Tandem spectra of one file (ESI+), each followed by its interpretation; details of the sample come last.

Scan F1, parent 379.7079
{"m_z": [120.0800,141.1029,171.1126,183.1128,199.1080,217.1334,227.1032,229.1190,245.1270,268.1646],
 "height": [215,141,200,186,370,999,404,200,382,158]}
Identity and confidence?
By mass alone: 141.1029 C7H13N2O+, 120.0800 C8H10N+. Possible markers: 120.0800 (phenylalanine immonium). Formula: undetermined. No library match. RT 4.4 min.

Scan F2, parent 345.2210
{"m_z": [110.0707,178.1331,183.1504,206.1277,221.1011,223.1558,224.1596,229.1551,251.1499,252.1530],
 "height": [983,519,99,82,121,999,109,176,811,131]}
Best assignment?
Reads as magnesium adduct ion (MgC13H34N2O5Na+). Estimated probability 0.51. RT 4.4 min.

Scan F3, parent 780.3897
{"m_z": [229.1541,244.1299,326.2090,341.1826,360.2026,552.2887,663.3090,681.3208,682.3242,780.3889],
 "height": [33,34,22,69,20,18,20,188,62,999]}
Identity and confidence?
Tentative composition C37H55N7NaO10+. Another ion of the same compound would help confirm this. Estimated probability 0.72. RT 4.4 min.

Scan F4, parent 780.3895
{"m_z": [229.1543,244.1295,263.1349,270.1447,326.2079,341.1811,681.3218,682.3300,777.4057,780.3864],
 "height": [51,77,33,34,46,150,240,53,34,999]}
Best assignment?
Tentative composition C37H55N7NaO10+. Another ion of the same compound would help confirm this. Estimated probability 0.67. RT 4.4 min.

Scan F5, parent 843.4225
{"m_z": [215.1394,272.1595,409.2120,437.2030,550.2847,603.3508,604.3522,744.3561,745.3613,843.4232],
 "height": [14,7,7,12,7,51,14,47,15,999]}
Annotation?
Likely formula C38H60N8O12 ([M+Na]+, ion C38H60N8NaO12+). Another ion of the same compound would help confirm this. Estimated probability 0.86. RT 4.4 min.

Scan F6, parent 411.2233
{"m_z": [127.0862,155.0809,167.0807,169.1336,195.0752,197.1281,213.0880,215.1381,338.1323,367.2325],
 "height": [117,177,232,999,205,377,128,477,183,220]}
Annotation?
Losses from the precursor: CO2 to 367.2325. By mass alone: 169.1336 C9H17N2O+. Formula: undetermined. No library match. RT 4.4 min.

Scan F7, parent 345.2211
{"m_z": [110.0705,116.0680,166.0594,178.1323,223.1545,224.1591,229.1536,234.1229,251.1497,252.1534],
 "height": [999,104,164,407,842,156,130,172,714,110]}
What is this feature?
Reads as magnesium adduct ion (MgC13H34N2O5Na+). Estimated probability 0.51. RT 4.4 min.

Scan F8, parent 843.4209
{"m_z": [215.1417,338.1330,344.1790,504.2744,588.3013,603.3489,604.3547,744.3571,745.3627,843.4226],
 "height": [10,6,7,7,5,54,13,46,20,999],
 "annotation": ["C15H19O+","","","","","","","C35H50N7O11+ (loss of C3H10NNaO)","","precursor"]}
Annotation?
Likely formula C38H60N8O12 ([M+Na]+, ion C38H60N8NaO12+). Another ion of the same compound would help confirm this. Estimated probability 0.86. RT 4.4 min.

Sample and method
Source: Staphylococcus aureus
MS platform: impact
Time: 1.0 h
Strain: TCH1516
Medium: RPMI + 10% LB
Method: positive polarity, MS2
Data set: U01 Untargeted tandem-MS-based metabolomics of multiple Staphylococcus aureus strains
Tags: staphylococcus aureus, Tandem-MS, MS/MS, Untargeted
